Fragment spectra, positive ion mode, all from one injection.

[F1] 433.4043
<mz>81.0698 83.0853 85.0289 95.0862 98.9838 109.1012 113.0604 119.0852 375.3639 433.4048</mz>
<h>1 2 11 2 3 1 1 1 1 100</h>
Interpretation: Ion C29H53O2+, likely [M+H]+ of C29H52O2; structure open. tR 568 s.
Peak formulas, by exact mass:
433.4048: precursor
119.0852: C9H11+
113.0604: C6H9O2+
109.1012: C8H13+
95.0862: C7H11+
85.0289: C4H5O2+
83.0853: C6H11+
81.0698: C6H9+
Possible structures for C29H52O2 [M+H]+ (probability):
0.18 6-methyl-2-tricos-14-enyl-2,3-dihydropyran-4-one, CCCCCCCCC=CCCCCCCCCCCCCCC1CC(=O)C=C(C)O1
0.82 something else

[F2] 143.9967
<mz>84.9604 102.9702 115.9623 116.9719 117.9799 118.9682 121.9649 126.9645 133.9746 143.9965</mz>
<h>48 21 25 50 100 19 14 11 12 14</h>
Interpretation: Likely inorganic or metal-containing ion. tR 616 s.

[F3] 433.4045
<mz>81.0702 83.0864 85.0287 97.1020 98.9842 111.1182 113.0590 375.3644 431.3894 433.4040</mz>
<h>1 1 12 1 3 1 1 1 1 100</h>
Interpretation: Ion C29H53O2+, likely [M+H]+ of C29H52O2; structure open. tR 566 s.
Peak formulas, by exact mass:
433.4040: precursor
113.0590: C6H9O2+
97.1020: C7H13+
85.0287: C4H5O2+
81.0702: C6H9+
Possible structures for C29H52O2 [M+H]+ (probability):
0.18 6-methyl-2-tricos-14-enyl-2,3-dihydropyran-4-one, CCCCCCCCC=CCCCCCCCCCCCCCC1CC(=O)C=C(C)O1
0.82 something else

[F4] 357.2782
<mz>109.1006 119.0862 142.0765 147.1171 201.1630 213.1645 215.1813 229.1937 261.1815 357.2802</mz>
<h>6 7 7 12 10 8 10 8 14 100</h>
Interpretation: Ion formula C24H37O2+; adduct and structure open. tR 595 s.

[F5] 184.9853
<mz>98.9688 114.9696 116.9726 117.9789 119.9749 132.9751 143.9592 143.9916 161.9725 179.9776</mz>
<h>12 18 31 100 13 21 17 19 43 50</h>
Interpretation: Likely inorganic or metal-containing ion. tR 618 s.

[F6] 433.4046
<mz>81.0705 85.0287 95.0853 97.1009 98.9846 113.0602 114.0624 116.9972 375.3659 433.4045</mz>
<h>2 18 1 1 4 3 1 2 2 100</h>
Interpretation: Tentative composition C29H53O2+. A better scan would help confirm this. tR 569 s.
Peak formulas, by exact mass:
433.4045: precursor
113.0602: C6H9O2+
97.1009: C7H13+
95.0853: C7H11+
85.0287: C4H5O2+
81.0705: C6H9+

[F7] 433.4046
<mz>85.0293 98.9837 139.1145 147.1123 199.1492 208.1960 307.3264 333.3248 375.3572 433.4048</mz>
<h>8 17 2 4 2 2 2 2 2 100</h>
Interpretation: Tentative composition C29H53O2+. A better scan would help confirm this. tR 570 s.

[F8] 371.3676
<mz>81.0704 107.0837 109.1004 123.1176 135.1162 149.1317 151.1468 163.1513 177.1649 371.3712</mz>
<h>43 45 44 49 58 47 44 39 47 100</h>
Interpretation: By mass alone: 149.1317 C11H17+, 135.1162 C10H15+, 109.1004 C8H13+, 81.0704 C6H9+. tR 563 s.

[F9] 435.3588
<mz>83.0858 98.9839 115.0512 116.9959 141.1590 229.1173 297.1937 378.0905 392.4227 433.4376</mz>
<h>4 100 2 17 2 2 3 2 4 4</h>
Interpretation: [M+H]+ of C24H51O4P; best candidate, uncertain: Tris(2-ethylhexyl)phosphate, CCCCC(CC)COP(=O)(OCC(CC)CCCC)OCC(CC)CCCC. Class: Organic phosphoric acids and derivatives. A better scan would help confirm this. tR 601 s.
Peak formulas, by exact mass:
98.9839: H4O4P+
Possible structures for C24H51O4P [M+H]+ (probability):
0.52 Tris(2-ethylhexyl)phosphate, CCCCC(CC)COP(=O)(OCC(CC)CCCC)OCC(CC)CCCC
0.12 trioctyl phosphate, CCCCCCCCOP(=O)(OCCCCCCCC)OCCCCCCCC
0.05 tris(6-methylheptan-2-yl) phosphate, CC(C)CCCC(C)OP(=O)(OC(C)CCCC(C)C)OC(C)CCCC(C)C
0.04 trioctan-4-yl phosphate, CCCCC(CCC)OP(=O)(OC(CCC)CCCC)OC(CCC)CCCC
0.04 tris(5-methylheptyl) phosphate, CCC(C)CCCCOP(=O)(OCCCCC(C)CC)OCCCCC(C)CC
0.23 something else

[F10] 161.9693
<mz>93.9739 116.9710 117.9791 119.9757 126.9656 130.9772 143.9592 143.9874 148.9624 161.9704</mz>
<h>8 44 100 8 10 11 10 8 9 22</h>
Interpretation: Likely inorganic or metal-containing ion. tR 616 s.

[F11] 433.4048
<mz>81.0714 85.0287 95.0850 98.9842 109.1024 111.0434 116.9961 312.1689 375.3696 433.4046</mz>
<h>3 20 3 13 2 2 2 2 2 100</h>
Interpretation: Ion C29H53O2+, likely [M+H]+ of C29H52O2; structure open. A better scan would help confirm this. tR 570 s.
Peak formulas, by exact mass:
433.4046: precursor
111.0434: C6H7O2+
95.0850: C7H11+
85.0287: C4H5O2+
Possible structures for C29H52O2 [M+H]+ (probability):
0.14 6-methyl-2-tricos-14-enyl-2,3-dihydropyran-4-one, CCCCCCCCC=CCCCCCCCCCCCCCC1CC(=O)C=C(C)O1
0.86 something else

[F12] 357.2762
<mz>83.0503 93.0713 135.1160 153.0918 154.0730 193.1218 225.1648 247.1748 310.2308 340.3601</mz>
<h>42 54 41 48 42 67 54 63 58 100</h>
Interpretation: By mass alone: 135.1160 C10H15+. tR 572 s.

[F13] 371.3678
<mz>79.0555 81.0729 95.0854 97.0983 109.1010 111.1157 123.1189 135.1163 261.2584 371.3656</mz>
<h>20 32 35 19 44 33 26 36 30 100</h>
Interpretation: Tentative composition C27H47+. tR 562 s.

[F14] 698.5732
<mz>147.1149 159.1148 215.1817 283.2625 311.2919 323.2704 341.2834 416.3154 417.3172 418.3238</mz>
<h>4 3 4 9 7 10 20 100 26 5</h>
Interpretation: Tentative composition C44H76NO5+. A better scan would help confirm this. tR 560 s.
Peak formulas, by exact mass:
416.3154: C26H42NO3+
341.2834: C24H37O+
283.2625: C18H35O2+
Possible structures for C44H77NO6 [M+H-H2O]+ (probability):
0.22 CCCCCCCCCCCCCCCCCC(=O)OC1CCC2(C)C(CCC3C2CC(O)C2(C)C(C(C)CCC(=O)NCC(=O)O)CCC32)C1
0.78 something else

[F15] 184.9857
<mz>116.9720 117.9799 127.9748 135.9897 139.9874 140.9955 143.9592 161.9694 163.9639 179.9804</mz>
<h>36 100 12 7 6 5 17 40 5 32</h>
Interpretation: Likely inorganic or metal-containing ion. tR 615 s.

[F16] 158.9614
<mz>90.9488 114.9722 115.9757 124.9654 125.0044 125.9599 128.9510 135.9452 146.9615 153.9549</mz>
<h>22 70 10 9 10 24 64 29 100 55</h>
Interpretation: Likely inorganic or metal-containing ion. tR 620 s.

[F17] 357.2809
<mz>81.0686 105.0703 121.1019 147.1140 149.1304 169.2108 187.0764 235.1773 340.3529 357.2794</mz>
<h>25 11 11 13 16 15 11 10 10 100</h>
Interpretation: By mass alone: 105.0703 C8H9+. tR 594 s.

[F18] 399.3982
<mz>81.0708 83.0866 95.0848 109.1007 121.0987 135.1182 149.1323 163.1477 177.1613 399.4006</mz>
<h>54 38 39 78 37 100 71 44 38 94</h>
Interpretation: By mass alone: 163.1477 C12H19+, 149.1323 C11H17+, 109.1007 C8H13+, 95.0848 C7H11+. tR 600 s.

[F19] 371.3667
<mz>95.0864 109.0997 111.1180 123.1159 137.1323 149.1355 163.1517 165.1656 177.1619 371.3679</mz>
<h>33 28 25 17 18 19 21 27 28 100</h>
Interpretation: Ion formula C27H47+; adduct and structure open. tR 562 s.

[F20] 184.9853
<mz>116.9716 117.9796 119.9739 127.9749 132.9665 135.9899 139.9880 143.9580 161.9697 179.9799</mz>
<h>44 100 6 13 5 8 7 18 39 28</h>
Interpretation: Likely inorganic or metal-containing ion. tR 613 s.

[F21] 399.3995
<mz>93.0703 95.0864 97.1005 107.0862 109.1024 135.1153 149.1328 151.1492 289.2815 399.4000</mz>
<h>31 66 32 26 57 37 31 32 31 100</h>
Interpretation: Ion formula C29H51+; adduct and structure open. A better scan would help confirm this. tR 598 s.

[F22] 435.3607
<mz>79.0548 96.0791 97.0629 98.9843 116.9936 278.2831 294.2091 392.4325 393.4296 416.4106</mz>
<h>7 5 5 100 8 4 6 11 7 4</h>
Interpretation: [M+H]+ of C24H51O4P; best candidate, uncertain: Tris(2-ethylhexyl)phosphate, CCCCC(CC)COP(=O)(OCC(CC)CCCC)OCC(CC)CCCC. Class: Organic phosphoric acids and derivatives. A better scan would help confirm this. tR 603 s.
Peak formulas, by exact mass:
98.9843: H4O4P+
79.0548: C6H7+
Possible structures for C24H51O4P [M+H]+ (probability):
0.50 Tris(2-ethylhexyl)phosphate, CCCCC(CC)COP(=O)(OCC(CC)CCCC)OCC(CC)CCCC
0.11 trioctyl phosphate, CCCCCCCCOP(=O)(OCCCCCCCC)OCCCCCCCC
0.05 tris(6-methylheptan-2-yl) phosphate, CC(C)CCCC(C)OP(=O)(OC(C)CCCC(C)C)OC(C)CCCC(C)C
0.03 trioctan-4-yl phosphate, CCCCC(CCC)OP(=O)(OC(CCC)CCCC)OC(CCC)CCCC
0.03 tris(5-methylheptyl) phosphate, CCC(C)CCCCOP(=O)(OCCCCC(C)CC)OCCCCC(C)CC
0.28 something else

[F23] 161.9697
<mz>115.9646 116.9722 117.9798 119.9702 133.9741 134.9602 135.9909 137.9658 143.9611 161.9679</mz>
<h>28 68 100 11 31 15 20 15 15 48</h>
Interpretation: Likely inorganic or metal-containing ion. tR 615 s.

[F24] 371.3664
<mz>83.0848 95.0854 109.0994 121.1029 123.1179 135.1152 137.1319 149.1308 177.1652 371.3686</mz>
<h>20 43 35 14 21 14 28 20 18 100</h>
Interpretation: Ion formula C27H47+; adduct and structure open. A better scan would help confirm this. tR 563 s.

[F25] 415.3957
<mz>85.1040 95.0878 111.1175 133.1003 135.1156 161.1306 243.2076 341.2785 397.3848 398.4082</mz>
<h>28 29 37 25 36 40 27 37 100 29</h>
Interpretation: Neutral losses: H2O to 397.3848. tR 564 s.

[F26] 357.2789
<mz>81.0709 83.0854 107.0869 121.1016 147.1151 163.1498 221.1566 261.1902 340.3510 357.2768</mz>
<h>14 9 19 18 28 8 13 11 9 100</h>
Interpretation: Ion formula C24H37O2+; adduct and structure open. tR 594 s.

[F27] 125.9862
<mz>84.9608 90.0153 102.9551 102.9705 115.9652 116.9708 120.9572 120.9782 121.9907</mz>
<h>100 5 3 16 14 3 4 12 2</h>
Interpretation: Likely inorganic or metal-containing ion. tR 618 s.

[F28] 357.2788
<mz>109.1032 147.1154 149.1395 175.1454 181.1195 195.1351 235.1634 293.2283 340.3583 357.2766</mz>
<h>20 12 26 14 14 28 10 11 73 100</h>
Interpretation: Ion formula C24H37O2+; adduct and structure open. A better scan would help confirm this. Some main peaks are unassigned, so the spectrum may be mixed. tR 571 s.

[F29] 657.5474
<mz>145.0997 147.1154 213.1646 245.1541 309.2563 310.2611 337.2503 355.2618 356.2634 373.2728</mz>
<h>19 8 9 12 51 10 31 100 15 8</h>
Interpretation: No annotation. tR 566 s.

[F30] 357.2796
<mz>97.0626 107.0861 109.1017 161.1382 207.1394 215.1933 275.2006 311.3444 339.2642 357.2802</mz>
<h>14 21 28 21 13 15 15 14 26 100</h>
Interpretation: Ion formula C24H37O2+; adduct and structure open. A better scan would help confirm this. tR 571 s.

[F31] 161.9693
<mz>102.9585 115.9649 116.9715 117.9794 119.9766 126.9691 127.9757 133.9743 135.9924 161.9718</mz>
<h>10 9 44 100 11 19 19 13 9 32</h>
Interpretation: Likely inorganic or metal-containing ion. tR 614 s.

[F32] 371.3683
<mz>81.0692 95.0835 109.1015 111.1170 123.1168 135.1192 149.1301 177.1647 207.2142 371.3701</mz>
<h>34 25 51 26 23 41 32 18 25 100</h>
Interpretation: By mass alone: 123.1168 C9H15+, 111.1170 C8H15+, 109.1015 C8H13+, 81.0692 C6H9+. tR 561 s.

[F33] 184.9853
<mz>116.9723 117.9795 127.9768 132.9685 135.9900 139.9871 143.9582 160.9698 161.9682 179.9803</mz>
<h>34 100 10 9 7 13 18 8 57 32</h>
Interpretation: Likely inorganic or metal-containing ion. tR 617 s.

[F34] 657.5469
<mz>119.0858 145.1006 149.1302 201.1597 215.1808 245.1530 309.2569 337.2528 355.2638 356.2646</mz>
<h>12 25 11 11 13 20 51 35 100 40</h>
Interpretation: Ion C42H73O5+, likely [M+H]+ of C42H72O5; structure open. tR 566 s.
Peak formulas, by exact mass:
355.2638: C24H35O2+
337.2528: C24H33O+
309.2569: C23H33+
245.1530: C16H21O2+
145.1006: C11H13+
119.0858: C9H11+
Possible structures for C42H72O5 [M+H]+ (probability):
0.15 CCCCCCCCCCCCCCCCCC(=O)OC1CCC2(C)C(CCC3C2CC(=O)C2(C)C(C(C)CCC(=O)O)CCC32)C1 (in silico)
0.03 CCCCCCC(O)CC=CCCCCCCCCOC(=O)CCC(C)C1CCC2C3CCC4CC(O)CCC4(C)C3CC(=O)C12C (in silico)
0.82 something else

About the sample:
Organism or sample type: Homo sapiens
MS platform: maXis
Study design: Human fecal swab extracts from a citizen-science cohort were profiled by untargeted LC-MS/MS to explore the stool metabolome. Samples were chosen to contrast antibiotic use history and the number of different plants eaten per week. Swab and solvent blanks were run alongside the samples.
Extract: 90% ethanol
Material: feces (swab extract)
Study: AMG 500 09202016
Accession: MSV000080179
